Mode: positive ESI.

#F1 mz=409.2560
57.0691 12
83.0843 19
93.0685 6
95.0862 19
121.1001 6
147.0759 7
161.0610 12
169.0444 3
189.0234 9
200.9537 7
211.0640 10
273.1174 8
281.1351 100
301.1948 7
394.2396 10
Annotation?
Tentative composition C21H38NaO6+. Confidence 0.53. Elutes at 9.7 min.
Chance of each structure for C21H38O6 [M+Na]+: 6-deoxyerythronolide B, CCC1OC(=O)C(C)C(O)C(C)C(O)C(C)CC(C)C(=O)C(C)C(O)C1C: 0.35; not listed: 0.65
Peak assignments: 281.1351 = C13H22NaO5+; 121.1001 = C9H13+; 95.0862 = C7H11+; 57.0691 = C4H9+

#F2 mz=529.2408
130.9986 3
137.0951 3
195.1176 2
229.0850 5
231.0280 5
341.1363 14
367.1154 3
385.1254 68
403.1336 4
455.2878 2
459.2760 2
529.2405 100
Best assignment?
Tentative composition C27H38NaO9+. Confidence 0.62. Elutes at 9.6 min.
Peak assignments: 529.2405 = C27H38NaO9+ precursor; 385.1254 = C19H22NaO7+; 367.1154 = C19H20NaO6+; 341.1363 = C18H22NaO5+; 231.0280 = C12H7O5+; 229.0850 = C14H13O3+; 137.0951 = C9H13O+

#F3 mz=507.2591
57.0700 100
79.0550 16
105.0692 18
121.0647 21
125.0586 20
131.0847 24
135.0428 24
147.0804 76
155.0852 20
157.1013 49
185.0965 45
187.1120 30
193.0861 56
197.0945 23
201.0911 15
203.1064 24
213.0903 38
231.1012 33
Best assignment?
Likely formula C27H38O9 ([M+H]+, ion C27H39O9+). Confidence 0.84. Elutes at 9.6 min.
Peak assignments: 231.1012 = C14H15O3+; 213.0903 = C14H13O2+; 203.1064 = C13H15O2+; 201.0911 = C13H13O2+; 193.0861 = C11H13O3+; 187.1120 = C13H15O+; 185.0965 = C13H13O+; 157.1013 = C12H13+; 155.0852 = C12H11+; 147.0804 = C10H11O+; 131.0847 = C10H11+; 125.0586 = C7H9O2+; 121.0647 = C8H9O+; 105.0692 = C8H9+; 79.0550 = C6H7+; 57.0700 = C4H9+

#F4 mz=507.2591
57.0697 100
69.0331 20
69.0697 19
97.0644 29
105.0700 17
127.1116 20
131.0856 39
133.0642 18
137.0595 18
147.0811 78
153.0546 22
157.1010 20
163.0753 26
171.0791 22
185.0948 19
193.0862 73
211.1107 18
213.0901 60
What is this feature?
Likely formula C27H38O9 ([M+H]+, ion C27H39O9+). Confidence 0.85. Elutes at 9.6 min.
Peak assignments: 213.0901 = C14H13O2+; 211.1107 = C15H15O+; 193.0862 = C11H13O3+; 163.0753 = C10H11O2+; 157.1010 = C12H13+; 153.0546 = C8H9O3+; 147.0811 = C10H11O+; 137.0595 = C8H9O2+; 133.0642 = C9H9O+; 131.0856 = C10H11+; 127.1116 = C8H15O+; 105.0700 = C8H9+; 97.0644 = C6H9O+; 69.0697 = C5H9+; 69.0331 = C4H5O+; 57.0697 = C4H9+

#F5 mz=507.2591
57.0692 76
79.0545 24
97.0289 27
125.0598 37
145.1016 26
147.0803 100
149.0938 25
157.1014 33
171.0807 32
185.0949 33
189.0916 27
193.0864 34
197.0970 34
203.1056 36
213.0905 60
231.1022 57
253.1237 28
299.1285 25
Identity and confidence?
Tentative composition C27H39O9+. Confidence 0.83. Elutes at 9.6 min.
Peak assignments: 299.1285 = C18H19O4+; 231.1022 = C14H15O3+; 213.0905 = C14H13O2+; 203.1056 = C13H15O2+; 193.0864 = C11H13O3+; 189.0916 = C12H13O2+; 185.0949 = C13H13O+; 171.0807 = C12H11O+; 157.1014 = C12H13+; 147.0803 = C10H11O+; 145.1016 = C11H13+; 125.0598 = C7H9O2+; 97.0289 = C5H5O2+; 79.0545 = C6H7+; 57.0692 = C4H9+

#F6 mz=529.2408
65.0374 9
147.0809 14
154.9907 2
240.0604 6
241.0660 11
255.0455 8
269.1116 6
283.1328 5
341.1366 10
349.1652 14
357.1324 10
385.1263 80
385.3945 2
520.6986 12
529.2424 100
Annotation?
Tentative composition C27H38NaO9+. A better scan would help confirm this. Confidence 0.82. Elutes at 9.6 min.
Peak assignments: 529.2424 = C27H38NaO9+ precursor; 385.1263 = C19H22NaO7+; 357.1324 = C20H21O6+; 349.1652 = C19H25O6+; 283.1328 = C18H19O3+; 147.0809 = C10H11O+

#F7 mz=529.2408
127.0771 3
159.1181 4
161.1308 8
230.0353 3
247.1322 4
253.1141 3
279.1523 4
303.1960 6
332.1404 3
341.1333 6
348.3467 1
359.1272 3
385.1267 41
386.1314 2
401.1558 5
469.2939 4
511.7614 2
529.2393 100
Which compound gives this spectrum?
Tentative composition C27H38NaO9+. Confidence 0.65. Elutes at 9.6 min.
Peak assignments: 529.2393 = C27H38NaO9+ precursor; 401.1558 = C20H26NaO7+; 385.1267 = C19H22NaO7+; 303.1960 = C19H27O3+; 247.1322 = C15H19O3+

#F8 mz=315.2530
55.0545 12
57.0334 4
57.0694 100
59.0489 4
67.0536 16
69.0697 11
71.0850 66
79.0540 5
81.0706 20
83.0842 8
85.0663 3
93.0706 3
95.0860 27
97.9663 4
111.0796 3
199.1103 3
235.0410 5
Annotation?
Ion formula C18H35O4+; adduct and structure open. A better scan would help confirm this. Confidence 0.93. Elutes at 9.6 min.
Peak assignments: 95.0860 = C7H11+; 81.0706 = C6H9+; 79.0540 = C6H7+; 71.0850 = C5H11+; 69.0697 = C5H9+; 67.0536 = C5H7+; 57.0694 = C4H9+; 57.0334 = C3H5O+; 55.0545 = C4H7+

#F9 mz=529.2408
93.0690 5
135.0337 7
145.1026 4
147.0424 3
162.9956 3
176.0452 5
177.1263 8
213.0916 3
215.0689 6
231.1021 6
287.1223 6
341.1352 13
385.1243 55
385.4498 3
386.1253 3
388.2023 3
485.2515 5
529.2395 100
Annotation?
Tentative composition C27H38NaO9+. Confidence 0.84. Elutes at 9.6 min.
Peak assignments: 529.2395 = C27H38NaO9+ precursor; 485.2515 = C26H38NaO7+; 385.1243 = C19H22NaO7+; 341.1352 = C18H22NaO5+; 231.1021 = C14H15O3+; 213.0916 = C14H13O2+; 177.1263 = C12H17O+; 147.0424 = C7H8NaO2+; 93.0690 = C7H9+

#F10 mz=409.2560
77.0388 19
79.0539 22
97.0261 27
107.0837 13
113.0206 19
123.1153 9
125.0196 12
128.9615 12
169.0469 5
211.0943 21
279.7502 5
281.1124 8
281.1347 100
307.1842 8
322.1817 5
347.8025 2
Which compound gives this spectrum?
Small ions: 79.0539 C6H7+, 77.0388 C6H5+. Ranked ion formulas (unconfirmed): C21H38NaO6+ 0.18. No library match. Elutes at 9.6 min.

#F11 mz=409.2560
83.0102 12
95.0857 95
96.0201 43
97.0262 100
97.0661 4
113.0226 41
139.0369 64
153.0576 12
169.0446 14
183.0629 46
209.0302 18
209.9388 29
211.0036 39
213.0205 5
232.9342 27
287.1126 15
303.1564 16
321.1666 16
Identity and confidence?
Small ions: 113.0226 C5H5O3+, 95.0857 C7H11+. Ranked ion formulas (unconfirmed): C21H38NaO6+ 0.09. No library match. Elutes at 9.6 min.

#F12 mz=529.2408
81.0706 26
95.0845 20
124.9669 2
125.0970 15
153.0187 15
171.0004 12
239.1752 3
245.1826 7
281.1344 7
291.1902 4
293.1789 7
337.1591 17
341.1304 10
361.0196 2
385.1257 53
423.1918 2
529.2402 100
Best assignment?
Tentative composition C27H38NaO9+. A better scan would help confirm this. Confidence 0.82. Elutes at 9.6 min.
Peak assignments: 529.2402 = C27H38NaO9+ precursor; 385.1257 = C19H22NaO7+; 153.0187 = C7H5O4+; 95.0845 = C7H11+; 81.0706 = C6H9+

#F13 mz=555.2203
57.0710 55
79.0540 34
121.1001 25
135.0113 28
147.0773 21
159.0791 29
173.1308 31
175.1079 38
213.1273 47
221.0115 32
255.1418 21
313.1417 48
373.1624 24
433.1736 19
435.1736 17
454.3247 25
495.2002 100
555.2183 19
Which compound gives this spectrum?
Tentative composition C28H36NaO10+. Confidence 0.83. Elutes at 9.5 min.
Peak assignments: 555.2183 = C28H36NaO10+ precursor; 373.1624 = C19H26NaO6+; 313.1417 = C17H22NaO4+; 213.1273 = C15H17O+; 147.0773 = C8H12NaO+; 121.1001 = C9H13+; 79.0540 = C6H7+

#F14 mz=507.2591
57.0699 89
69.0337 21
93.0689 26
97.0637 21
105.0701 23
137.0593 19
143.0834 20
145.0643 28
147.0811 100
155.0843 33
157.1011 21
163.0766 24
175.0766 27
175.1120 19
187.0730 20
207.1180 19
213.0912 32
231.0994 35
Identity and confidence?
Tentative composition C27H39O9+. Confidence 0.84. Elutes at 9.6 min.
Peak assignments: 213.0912 = C14H13O2+; 175.1120 = C12H15O+; 157.1011 = C12H13+; 147.0811 = C10H11O+; 145.0643 = C10H9O+; 137.0593 = C8H9O2+; 105.0701 = C8H9+; 97.0637 = C6H9O+; 93.0689 = C7H9+; 69.0337 = C4H5O+; 57.0699 = C4H9+

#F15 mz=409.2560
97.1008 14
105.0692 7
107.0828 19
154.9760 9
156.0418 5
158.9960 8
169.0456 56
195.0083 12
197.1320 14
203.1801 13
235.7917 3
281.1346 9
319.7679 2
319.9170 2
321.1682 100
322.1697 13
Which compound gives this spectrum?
Small ions: 105.0692 C8H9+, 97.1008 C7H13+. Formula: undetermined. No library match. Elutes at 9.6 min.

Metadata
Species: Austrobuxus carunculatus
Preparation in this study: Fruit extracted with ethyl acetate; Agilent 6540 Q-TOF LC-MS/MS, DDA, positive ionisation.
Sample: method: Agilent 6540 Q-TOF, DDA, positive mode; extract: ethyl acetate; material: fruit
Study: Austrobuxus carunculatus submission
